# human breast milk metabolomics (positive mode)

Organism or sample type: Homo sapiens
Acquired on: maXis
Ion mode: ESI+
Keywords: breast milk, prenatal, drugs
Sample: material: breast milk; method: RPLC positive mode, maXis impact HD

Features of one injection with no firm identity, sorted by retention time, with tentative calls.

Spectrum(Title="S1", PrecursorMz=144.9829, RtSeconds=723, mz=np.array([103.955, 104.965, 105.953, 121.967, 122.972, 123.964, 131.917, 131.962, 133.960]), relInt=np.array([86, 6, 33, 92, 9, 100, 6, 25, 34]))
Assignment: Likely inorganic or metal-containing ion. (p = 0.80)

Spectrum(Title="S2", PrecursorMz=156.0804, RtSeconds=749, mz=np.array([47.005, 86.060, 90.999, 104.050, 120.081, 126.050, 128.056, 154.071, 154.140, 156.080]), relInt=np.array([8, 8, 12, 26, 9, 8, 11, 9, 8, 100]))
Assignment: Best ion formula, uncertain: C11H10N+. A better scan would help confirm this.

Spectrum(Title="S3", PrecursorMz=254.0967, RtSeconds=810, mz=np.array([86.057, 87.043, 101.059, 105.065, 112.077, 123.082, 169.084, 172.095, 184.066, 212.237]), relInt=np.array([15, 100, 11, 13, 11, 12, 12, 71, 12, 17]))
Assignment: By mass alone: 123.082 C8H11O+, 112.077 C6H10NO+, 105.065 C3H9N2O2+, 87.043 C4H7O2+. No formula scored well. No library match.
